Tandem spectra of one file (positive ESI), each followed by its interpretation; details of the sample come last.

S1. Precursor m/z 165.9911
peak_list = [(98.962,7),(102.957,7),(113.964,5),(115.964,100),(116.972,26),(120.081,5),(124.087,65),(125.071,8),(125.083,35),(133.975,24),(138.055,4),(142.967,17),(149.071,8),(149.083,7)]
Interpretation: No annotation. RT 13.1 min.

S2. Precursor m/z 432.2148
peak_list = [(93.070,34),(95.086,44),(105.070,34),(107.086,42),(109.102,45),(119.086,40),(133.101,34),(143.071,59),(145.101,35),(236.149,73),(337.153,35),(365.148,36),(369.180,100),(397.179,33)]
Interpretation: Precursor loses H2O + NH3 to 397.179. By mass alone: 143.071 C7H11O3+, 119.086 C9H11+, 109.102 C8H13+, 107.086 C8H11+, 105.070 C8H9+, 95.086 C7H11+, 93.070 C7H9+. RT 9.6 min.

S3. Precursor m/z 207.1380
peak_list = [(105.070,17,"C8H9+"),(107.086,20,"C8H11+"),(119.086,29,"C9H11+ (loss of C4H8O2)"),(121.101,13,"C9H13+ (loss of C4H6O2)"),(133.101,24),(147.081,21,"C10H11O+ (loss of C3H8O)"),(147.117,26,"C11H15+ (loss of C2H4O2)"),(151.076,13,"C9H11O2+ (loss of C4H8)"),(161.096,20,"C11H13O+ (loss of C2H6O)"),(161.133,48,"C12H17+ (loss of CH2O2)"),(183.102,52),(189.091,13),(189.128,26,"C13H17O+ (loss of H2O)"),(207.138,100,"precursor")]
Interpretation: The ion is C13H19O2+. RT 8.6 min.

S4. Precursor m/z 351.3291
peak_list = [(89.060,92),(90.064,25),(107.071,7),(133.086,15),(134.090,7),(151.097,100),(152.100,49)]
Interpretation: Tentative composition C19H44NO4+. What was isolated is the M+1 isotope of that ion. RT 11.0 min.

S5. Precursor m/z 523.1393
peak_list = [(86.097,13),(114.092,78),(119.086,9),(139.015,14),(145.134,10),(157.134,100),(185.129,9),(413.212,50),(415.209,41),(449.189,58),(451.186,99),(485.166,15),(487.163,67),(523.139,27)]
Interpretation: Precursor loses HCl to 487.163. By mass alone: 157.134 C8H17N2O+, 145.134 C7H17N2O+, 119.086 C9H11+, 114.092 C6H12NO+, 86.097 C5H12N+. RT 9.5 min.

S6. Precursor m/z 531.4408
peak_list = [(85.102,55,"C6H13+"),(107.050,5,"C7H7O+"),(149.023,100,"C8H5O3+"),(193.884,5),(244.188,5),(329.334,4),(420.105,5)]
Interpretation: Tentative composition C34H59O4+. RT 12.1 min.

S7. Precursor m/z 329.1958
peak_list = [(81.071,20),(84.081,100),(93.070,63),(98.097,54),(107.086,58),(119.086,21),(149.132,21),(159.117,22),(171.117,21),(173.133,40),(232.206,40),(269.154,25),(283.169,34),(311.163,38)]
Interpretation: Precursor loses C6H12O6 to 149.132. By mass alone: 149.132 C11H17+, 119.086 C9H11+, 107.086 C8H11+, 98.097 C6H12N+, 93.070 C7H9+, 84.081 C5H10N+. RT 9.5 min.

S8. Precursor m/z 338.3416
peak_list = [(81.071,49,"C6H9+"),(83.086,70,"C6H11+"),(95.086,57,"C7H11+"),(97.102,62,"C7H13+"),(107.086,21,"C8H11+"),(109.102,31,"C8H13+"),(111.117,29,"C8H15+"),(114.092,25,"C6H12NO+"),(121.101,30,"C9H13+"),(135.117,37,"C10H15+"),(149.133,28,"C11H17+"),(303.304,32,"C22H39+ (loss of H2O + NH3)"),(321.315,39,"C22H41O+ (loss of NH3)"),(338.342,100,"precursor")]
Interpretation: Likely formula C22H43NO ([M+H]+, ion C22H44NO+). RT 11.5 min.

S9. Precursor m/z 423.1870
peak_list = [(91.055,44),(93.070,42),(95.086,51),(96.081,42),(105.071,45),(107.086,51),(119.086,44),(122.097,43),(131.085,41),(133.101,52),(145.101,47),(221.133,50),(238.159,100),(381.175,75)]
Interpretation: By mass alone: 131.085 C10H11+, 122.097 C8H12N+, 119.086 C9H11+, 107.086 C8H11+, 105.071 C8H9+, 95.086 C7H11+, 93.070 C7H9+, 91.055 C7H7+. RT 9.4 min.

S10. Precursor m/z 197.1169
peak_list = [(107.086,38,"C8H11+ (loss of C3H6O3)"),(109.065,17,"C7H9O+ (loss of C4H8O2)"),(113.082,35),(133.101,37),(135.117,53,"C10H15+ (loss of CH2O3)"),(137.060,23,"C8H9O2+ (loss of C3H8O)"),(137.082,46),(151.075,22,"C9H11O2+ (loss of C2H6O)"),(151.112,19,"C10H15O+ (loss of CH2O2)"),(155.093,27),(161.096,24,"C11H13O+ (loss of 2 H2O)"),(179.093,43),(179.107,100,"C11H15O2+ (loss of H2O)"),(197.117,74,"precursor")]
Interpretation: Likely Loliolide, CC1(C)CC(O)CC2(C)OC(=O)C=C12 or a close isomer (C11H16O3, [M+H]+). RT 15.0 min.
Possible structures for C11H16O3 [M+H]+ (probability): Loliolide, CC1(C)CC(O)CC2(C)OC(=O)C=C12 (0.40) | not listed (0.60)

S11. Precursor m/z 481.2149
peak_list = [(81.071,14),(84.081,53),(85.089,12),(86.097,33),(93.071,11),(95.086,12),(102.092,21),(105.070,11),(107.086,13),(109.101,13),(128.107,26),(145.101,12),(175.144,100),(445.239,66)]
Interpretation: Precursor loses HCl to 445.239. By mass alone: 128.107 C7H14NO+, 109.101 C8H13+, 107.086 C8H11+, 105.070 C8H9+, 102.092 C5H12NO+, 95.086 C7H11+, 86.097 C5H12N+, 84.081 C5H10N+, 81.071 C6H9+. RT 9.5 min.

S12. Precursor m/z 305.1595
peak_list = [(109.065,8,"C7H9O+"),(129.018,100,"C5H5O4+"),(139.003,19),(145.101,6),(157.013,26,"C6H5O5+"),(157.101,5),(161.096,5,"C11H13O+"),(171.117,5,"C13H15+"),(185.081,28,"C9H13O4+"),(205.123,5,"C13H17O2+"),(245.154,7),(247.133,8),(259.170,8),(287.164,12)]
Interpretation: Tentatively 1,3-Dibutyl citrate, CCCCOC(=O)CC(O)(CC(=O)OCCCC)C(=O)O or a related isomer (C14H24O7, [M+H]+). RT 8.6 min.

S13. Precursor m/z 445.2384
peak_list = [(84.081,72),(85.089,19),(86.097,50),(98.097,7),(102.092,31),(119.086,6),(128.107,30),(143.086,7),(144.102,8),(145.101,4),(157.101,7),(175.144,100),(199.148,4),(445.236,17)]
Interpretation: By mass alone: 144.102 C7H14NO2+, 143.086 C11H11+, 128.107 C7H14NO+, 119.086 C9H11+, 102.092 C5H12NO+, 98.097 C6H12N+, 86.097 C5H12N+, 84.081 C5H10N+. RT 9.4 min.

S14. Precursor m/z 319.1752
peak_list = [(93.070,16,"C7H9+"),(95.086,16,"C7H11+"),(107.086,21,"C8H11+"),(109.102,17,"C8H13+"),(121.065,16,"C8H9O+"),(121.101,17,"C9H13+"),(129.018,100,"C5H5O4+"),(135.081,23,"C9H11O+"),(143.034,28,"C6H7O4+"),(145.101,14),(185.081,43,"C9H13O4+"),(259.171,16),(287.164,14),(301.180,26)]
Interpretation: Likely formula C15H26O7 ([M+H]+, ion C15H27O7+). RT 9.8 min.

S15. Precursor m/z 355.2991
peak_list = [(81.071,16,"C6H9+"),(91.058,100),(95.086,20,"C7H11+"),(107.086,21,"C8H11+"),(109.102,25,"C8H13+"),(119.086,14,"C9H11+"),(159.117,15,"C12H15+"),(173.132,14,"C13H17+"),(213.164,15,"C16H21+"),(268.978,29),(269.226,16,"C20H29+ (loss of C5H10O)"),(285.010,86),(303.021,18),(355.302,29,"precursor")]
Interpretation: Tentative composition C25H39O+. RT 11.1 min.

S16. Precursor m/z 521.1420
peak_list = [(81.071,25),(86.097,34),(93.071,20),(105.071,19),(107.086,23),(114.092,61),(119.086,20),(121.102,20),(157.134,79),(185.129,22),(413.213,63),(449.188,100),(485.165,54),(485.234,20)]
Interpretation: Precursor loses HCl to 485.165. By mass alone: 157.134 C8H17N2O+, 121.102 C9H13+, 119.086 C9H11+, 114.092 C6H12NO+, 107.086 C8H11+, 105.071 C8H9+, 86.097 C5H12N+. RT 9.5 min.

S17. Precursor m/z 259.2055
peak_list = [(93.070,5,"C7H9+"),(95.086,5,"C7H11+"),(119.086,4,"C9H11+"),(129.019,21),(133.102,5),(145.101,6),(159.117,4,"C12H15+"),(185.133,4,"C14H17+ (loss of C4H10O)"),(189.128,4,"C13H17O+ (loss of C5H10)"),(199.148,4,"C15H19+ (loss of C3H8O)"),(217.160,4,"C15H21O+ (loss of C3H6)"),(231.175,4,"C16H23O+ (loss of C2H4)"),(241.195,7,"C18H25+ (loss of H2O)"),(259.206,100,"precursor")]
Interpretation: The ion is C18H27O+. RT 10.8 min.

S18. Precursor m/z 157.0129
peak_list = [(83.086,11),(85.077,5),(87.027,12),(100.112,10),(111.008,84,"C5H3O3+ (loss of CH2O2)"),(114.092,8),(129.018,23,"C5H5O4+ (loss of CO)"),(129.070,8),(139.003,100),(142.077,24),(157.014,6,"precursor")]
Interpretation: Tentatively Aconitic acid, O=C(O)C=C(CC(=O)O)C(=O)O or a related isomer (C6H6O6, [M+H-H2O]+). RT 10.8 min.
Possible structures (probability): Citric acid, O=C(O)CC(O)(CC(=O)O)C(=O)O as [M+H-2H2O]+ (0.30) | Aconitic acid, O=C(O)C=C(CC(=O)O)C(=O)O as [M+H-H2O]+ (0.19) | 3,4-dihydroxyhexa-2,4-dienedioic acid, O=C(O)C=C(O)C(O)=CC(=O)O as [M+H-H2O]+ (0.03) | not listed (0.48)

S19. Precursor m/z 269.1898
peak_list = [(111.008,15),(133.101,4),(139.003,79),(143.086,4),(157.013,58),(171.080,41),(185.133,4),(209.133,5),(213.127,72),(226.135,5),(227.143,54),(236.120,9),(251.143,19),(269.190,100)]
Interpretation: The ion is C19H25O+. RT 10.8 min.

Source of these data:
Source given for the study: environmental samples
Instrument: Q Exactive
Preparation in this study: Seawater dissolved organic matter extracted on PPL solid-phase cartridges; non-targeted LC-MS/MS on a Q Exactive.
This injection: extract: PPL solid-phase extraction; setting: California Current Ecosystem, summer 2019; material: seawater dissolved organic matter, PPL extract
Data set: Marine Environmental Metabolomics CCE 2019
